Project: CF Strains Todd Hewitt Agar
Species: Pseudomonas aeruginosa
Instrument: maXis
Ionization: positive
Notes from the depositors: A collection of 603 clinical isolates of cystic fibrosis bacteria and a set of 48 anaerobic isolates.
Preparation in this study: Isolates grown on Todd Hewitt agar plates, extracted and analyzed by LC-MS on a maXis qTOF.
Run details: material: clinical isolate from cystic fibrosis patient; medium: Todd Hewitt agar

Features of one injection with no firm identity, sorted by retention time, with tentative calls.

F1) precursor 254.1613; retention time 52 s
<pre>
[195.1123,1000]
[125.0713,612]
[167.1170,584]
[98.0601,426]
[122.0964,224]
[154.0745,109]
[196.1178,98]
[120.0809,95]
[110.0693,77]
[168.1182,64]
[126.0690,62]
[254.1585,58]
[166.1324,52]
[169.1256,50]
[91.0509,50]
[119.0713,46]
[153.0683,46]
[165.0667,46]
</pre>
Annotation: [M+H]+ of C11H19N5O2; a weak lead is Verpacamide A, NC(N)=NCCCC1NC(=O)C2CCCN2C1=O or something close to it. Class: Carboxylic acids and derivatives.
Annotated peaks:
- 254.1585 C11H20N5O2+ precursor
- 195.1123 C10H15N2O2+
- 167.1170 C9H15N2O+
- 166.1324 C9H16N3+
- 165.0667 C8H9N2O2+
- 125.0713 C6H9N2O+
- 122.0964 C8H12N+
- 120.0809 C8H10N+
- 98.0601 C5H8NO+
- 91.0509 C2H7N2O2+
Chance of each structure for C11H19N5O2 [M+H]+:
- Verpacamide A, NC(N)=NCCCC1NC(=O)C2CCCN2C1=O: 0.64
- none of these: 0.36

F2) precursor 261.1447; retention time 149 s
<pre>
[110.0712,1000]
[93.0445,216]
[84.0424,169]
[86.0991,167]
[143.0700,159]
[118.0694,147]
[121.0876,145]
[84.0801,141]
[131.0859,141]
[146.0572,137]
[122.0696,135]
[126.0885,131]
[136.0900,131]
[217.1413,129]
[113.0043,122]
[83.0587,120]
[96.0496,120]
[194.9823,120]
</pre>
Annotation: Best ion formula, uncertain: C11H21N2O5+. The call may need more than this one scan.
Annotated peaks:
- 143.0700 C7H11O3+
- 131.0859 C10H11+
- 93.0445 C5H5N2+
- 84.0801 C5H10N+
- 83.0587 C4H7N2+
Chance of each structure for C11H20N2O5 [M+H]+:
- CC(=O)NC(CCCCNC(C)C(=O)O)C(=O)O: 0.07
- 2-(6-acetamidohexanoylamino)-3-hydroxypropanoic acid, CC(=O)NCCCCCC(=O)NC(CO)C(=O)O: 0.05
- none of these: 0.88

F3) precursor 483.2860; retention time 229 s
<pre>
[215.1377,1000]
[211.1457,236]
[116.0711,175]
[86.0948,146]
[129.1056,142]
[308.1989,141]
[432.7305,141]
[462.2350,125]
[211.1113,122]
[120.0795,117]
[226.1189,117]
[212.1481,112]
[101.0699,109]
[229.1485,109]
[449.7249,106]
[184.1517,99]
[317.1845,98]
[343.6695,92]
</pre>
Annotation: Ranked ion formulas (unconfirmed): C28H39N2O5+ (65% of fragment height). Small ions: 116.0711 C5H10NO2+, 101.0699 C4H9N2O+, 86.0948 C5H12N+.

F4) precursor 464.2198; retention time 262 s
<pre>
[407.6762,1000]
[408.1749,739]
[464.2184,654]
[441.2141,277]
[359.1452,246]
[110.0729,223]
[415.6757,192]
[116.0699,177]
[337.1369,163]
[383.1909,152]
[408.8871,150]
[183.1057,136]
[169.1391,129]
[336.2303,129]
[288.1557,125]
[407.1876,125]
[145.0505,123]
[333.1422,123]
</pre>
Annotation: Small ions: 116.0699 C5H10NO2+.

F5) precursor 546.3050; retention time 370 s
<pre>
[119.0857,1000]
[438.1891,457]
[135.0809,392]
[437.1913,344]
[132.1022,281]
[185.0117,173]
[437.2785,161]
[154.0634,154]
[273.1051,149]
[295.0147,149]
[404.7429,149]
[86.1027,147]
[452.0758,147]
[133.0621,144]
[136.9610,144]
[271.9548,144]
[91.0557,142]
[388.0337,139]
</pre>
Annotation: Small ions: 135.0809 C9H11O+, 119.0857 C9H11+.

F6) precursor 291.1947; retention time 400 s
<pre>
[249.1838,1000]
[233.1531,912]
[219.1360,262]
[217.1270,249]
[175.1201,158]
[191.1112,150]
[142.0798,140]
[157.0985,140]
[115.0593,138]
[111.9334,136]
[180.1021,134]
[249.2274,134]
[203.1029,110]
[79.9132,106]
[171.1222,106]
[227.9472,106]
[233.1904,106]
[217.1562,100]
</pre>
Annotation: Best ion formula, uncertain: C18H27O3+.
Annotated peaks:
- 249.1838 C16H25O2+
- 233.1904 C16H25O+
- 233.1531 C15H21O2+
- 219.1360 C14H19O2+
- 217.1562 C15H21O+

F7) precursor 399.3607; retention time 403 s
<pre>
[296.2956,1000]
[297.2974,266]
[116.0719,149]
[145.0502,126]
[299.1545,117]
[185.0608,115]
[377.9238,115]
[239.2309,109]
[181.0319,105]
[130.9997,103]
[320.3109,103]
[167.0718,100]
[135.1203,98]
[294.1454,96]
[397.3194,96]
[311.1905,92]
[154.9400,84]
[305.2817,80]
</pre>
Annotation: The ion is C23H47N2O3+. A better scan would help confirm this.

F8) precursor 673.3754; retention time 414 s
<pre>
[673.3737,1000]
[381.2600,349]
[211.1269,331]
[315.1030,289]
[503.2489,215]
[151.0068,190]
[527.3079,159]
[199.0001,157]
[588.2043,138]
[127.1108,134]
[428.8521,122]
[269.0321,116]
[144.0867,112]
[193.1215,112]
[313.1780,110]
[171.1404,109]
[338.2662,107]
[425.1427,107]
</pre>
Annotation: Best ion formula, uncertain: C32H58NaO13+. A better scan would help confirm this.

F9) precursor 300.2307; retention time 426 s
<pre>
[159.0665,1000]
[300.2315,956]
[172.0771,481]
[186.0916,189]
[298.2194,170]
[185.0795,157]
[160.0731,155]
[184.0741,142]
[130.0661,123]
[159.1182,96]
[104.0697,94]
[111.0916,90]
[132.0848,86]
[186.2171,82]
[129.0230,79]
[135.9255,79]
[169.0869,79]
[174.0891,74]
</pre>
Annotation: The ion is C20H30NO+. A better scan would help confirm this.

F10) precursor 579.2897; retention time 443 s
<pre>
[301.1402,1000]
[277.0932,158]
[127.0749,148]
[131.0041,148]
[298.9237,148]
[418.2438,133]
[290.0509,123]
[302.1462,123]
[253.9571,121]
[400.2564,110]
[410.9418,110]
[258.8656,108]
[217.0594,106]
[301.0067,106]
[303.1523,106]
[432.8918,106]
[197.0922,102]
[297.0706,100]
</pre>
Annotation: Best ion formula, uncertain: C32H44NaO8+. A better scan would help confirm this.
Annotated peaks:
- 277.0932 C11H17O8+
- 197.0922 C12H14NaO+
- 127.0749 C7H11O2+

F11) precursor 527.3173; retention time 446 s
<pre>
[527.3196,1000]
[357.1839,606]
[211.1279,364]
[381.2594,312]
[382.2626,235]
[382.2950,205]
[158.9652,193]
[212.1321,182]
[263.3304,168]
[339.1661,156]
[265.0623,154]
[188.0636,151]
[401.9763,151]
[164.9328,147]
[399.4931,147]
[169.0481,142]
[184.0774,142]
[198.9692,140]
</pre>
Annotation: The ion is C26H48NaO9+. A better scan would help confirm this. Much of the strong signal is not assigned to this ion.

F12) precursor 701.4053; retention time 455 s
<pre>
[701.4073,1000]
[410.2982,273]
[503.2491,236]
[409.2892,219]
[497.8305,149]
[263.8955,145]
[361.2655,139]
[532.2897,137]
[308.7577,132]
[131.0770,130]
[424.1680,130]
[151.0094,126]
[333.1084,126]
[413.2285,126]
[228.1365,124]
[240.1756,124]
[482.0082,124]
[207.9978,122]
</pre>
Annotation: Best ion formula, uncertain: C34H62NaO13+. A better scan would help confirm this.

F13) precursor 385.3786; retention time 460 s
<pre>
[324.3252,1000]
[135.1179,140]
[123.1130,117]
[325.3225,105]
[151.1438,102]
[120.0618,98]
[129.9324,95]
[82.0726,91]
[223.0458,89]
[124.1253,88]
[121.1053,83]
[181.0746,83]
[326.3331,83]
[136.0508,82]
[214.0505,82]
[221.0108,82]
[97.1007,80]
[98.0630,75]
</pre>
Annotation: Best ion formula, uncertain: C23H49N2O2+. A better scan would help confirm this.
Annotated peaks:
- 325.3225 C20H41N2O+
- 324.3252 C21H42NO+
- 97.1007 C7H13+

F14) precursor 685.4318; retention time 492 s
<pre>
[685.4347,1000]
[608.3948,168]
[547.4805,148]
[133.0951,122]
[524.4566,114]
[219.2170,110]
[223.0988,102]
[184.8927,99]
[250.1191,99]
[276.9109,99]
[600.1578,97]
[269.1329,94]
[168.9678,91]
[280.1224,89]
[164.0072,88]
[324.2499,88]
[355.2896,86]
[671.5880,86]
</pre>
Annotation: The ion is C42H63NaO4P+. Another ion of the same compound would help confirm this.

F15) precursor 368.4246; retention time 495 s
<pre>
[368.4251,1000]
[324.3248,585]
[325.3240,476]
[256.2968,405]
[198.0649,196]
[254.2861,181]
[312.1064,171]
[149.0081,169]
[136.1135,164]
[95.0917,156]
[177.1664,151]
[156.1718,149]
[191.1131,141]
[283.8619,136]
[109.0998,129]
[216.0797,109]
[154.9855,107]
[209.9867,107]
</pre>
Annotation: Likely formula C25H54N ([M]+, ion C25H54N+). Much of the strong signal is not assigned to this ion.

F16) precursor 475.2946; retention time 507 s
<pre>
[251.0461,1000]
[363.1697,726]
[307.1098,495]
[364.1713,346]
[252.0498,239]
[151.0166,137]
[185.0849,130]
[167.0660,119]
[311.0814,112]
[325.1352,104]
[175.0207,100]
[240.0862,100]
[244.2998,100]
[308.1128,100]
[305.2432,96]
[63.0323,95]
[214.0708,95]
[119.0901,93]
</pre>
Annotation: Likely formula C28H43O4P ([M+H]+, ion C28H44O4P+). A better scan would help confirm this.
Annotated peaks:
- 363.1697 C20H28O4P+
- 307.1098 C16H20O4P+
- 251.0461 C12H12O4P+
Chance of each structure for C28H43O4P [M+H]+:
- bis(4-tert-butylphenyl) 2-ethylhexyl phosphate, CCCCC(CC)COP(=O)(Oc1ccc(C(C)(C)C)cc1)Oc1ccc(C(C)(C)C)cc1: 0.15
- CC(C)(C)CC(C)(C)c1ccc(OP(=O)(O)Oc2ccc(C(C)(C)CC(C)(C)C)cc2)cc1: 0.14
- none of these: 0.71

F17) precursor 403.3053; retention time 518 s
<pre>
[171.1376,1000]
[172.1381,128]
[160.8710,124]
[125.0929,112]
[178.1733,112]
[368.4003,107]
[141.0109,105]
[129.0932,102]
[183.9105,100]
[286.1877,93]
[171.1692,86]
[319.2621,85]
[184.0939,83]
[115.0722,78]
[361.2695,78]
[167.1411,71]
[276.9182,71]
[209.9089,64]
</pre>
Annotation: [M+H]+ of C22H42O6; a weak lead is Triethylene glycol bis(2-ethylhexanoate), CCCCC(CC)C(=O)OCCOCCOCCOC(=O)C(CC)CCCC or something close to it.
Annotated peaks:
- 319.2621 C21H35O2+
- 171.1376 C10H19O2+
- 167.1411 C11H19O+
Chance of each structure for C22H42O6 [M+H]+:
- Triethylene glycol bis(2-ethylhexanoate), CCCCC(CC)C(=O)OCCOCCOCCOC(=O)C(CC)CCCC: 0.18
- none of these: 0.82

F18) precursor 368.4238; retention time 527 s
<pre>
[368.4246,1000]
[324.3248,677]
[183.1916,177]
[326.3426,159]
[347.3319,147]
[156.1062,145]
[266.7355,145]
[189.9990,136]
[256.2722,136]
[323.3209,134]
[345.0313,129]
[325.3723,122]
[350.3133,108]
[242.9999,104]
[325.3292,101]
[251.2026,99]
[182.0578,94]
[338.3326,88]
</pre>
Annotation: Best ion formula, uncertain: C25H54N+. A better scan would help confirm this. Much of the strong signal is not assigned to this ion.

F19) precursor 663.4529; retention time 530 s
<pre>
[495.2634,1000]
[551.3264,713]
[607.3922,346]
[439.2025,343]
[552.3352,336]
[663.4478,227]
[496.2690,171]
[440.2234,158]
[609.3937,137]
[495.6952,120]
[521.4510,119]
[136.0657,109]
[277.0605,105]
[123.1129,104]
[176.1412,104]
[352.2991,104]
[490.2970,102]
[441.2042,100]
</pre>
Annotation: Tentatively Tris(2,4-di-tert-butylphenyl)phosphate, CC(C)(C)c1ccc(OP(=O)(Oc2ccc(C(C)(C)C)cc2C(C)(C)C)Oc2ccc(C(C)(C)C)cc2C(C)(C)C)c(C(C)(C)C)c1 (C42H63O4P, [M+H]+). Class: Organic phosphoric acids and derivatives.
Annotated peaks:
- 663.4478 C42H64O4P+ precursor
- 607.3922 C38H56O4P+
- 551.3264 C34H48O4P+
- 495.2634 C30H40O4P+
- 439.2025 C26H32O4P+
- 277.0605 C14H14O4P+
Chance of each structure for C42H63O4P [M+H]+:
- Tris(2,4-di-tert-butylphenyl)phosphate, CC(C)(C)c1ccc(OP(=O)(Oc2ccc(C(C)(C)C)cc2C(C)(C)C)Oc2ccc(C(C)(C)C)cc2C(C)(C)C)c(C(C)(C)C)c1: 0.52
- tris(2,6-ditert-butylphenyl) phosphate, CC(C)(C)c1cccc(C(C)(C)C)c1OP(=O)(Oc1c(C(C)(C)C)cccc1C(C)(C)C)Oc1c(C(C)(C)C)cccc1C(C)(C)C: 0.06
- tris(2,5-ditert-butylphenyl) phosphate, CC(C)(C)c1ccc(C(C)(C)C)c(OP(=O)(Oc2cc(C(C)(C)C)ccc2C(C)(C)C)Oc2cc(C(C)(C)C)ccc2C(C)(C)C)c1: 0.04
- none of these: 0.38

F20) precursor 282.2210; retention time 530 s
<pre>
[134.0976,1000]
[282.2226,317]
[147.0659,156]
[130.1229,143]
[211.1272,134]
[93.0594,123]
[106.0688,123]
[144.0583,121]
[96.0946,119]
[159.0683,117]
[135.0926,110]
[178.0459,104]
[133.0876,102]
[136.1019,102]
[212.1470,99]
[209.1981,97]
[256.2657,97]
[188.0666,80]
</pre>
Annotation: Best ion formula, uncertain: C20H28N+.

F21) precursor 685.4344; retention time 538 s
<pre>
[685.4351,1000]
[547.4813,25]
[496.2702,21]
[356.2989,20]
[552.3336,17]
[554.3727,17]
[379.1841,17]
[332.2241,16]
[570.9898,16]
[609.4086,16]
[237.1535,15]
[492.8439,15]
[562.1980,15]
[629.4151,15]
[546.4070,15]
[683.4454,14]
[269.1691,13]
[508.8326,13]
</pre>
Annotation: The ion is C42H63NaO4P+. Another ion of the same compound would help confirm this.

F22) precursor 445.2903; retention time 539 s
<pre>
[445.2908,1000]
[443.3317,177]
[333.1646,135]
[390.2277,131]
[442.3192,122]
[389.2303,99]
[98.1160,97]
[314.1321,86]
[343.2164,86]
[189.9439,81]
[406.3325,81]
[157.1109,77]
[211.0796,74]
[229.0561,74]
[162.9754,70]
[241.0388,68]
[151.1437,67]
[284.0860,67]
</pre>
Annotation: Best ion formula, uncertain: C25H42NaO5+. Another ion of the same compound would help confirm this.

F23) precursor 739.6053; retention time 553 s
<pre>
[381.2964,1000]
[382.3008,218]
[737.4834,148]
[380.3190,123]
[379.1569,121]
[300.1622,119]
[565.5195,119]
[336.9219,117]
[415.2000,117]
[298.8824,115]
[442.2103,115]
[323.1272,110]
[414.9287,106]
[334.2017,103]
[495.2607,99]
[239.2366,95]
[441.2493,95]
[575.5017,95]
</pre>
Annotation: The ion is C42H84NaO8+. A better scan would help confirm this.

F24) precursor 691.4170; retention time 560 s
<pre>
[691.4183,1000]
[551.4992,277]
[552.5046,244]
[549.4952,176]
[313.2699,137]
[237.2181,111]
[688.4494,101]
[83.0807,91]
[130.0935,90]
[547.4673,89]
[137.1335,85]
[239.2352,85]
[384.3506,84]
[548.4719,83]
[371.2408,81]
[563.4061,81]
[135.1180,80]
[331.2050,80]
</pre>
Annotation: Best ion formula, uncertain: C40H60NaO8+. Another ion of the same compound would help confirm this.

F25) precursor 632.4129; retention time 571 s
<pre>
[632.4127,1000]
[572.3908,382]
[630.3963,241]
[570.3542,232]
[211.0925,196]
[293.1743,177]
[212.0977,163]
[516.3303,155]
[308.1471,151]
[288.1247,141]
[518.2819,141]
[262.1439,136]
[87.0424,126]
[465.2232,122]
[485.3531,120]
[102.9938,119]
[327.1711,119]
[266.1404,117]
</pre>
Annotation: Precursor loses C2H4O2 to 572.3908. Small ions: 87.0424 C4H7O2+.
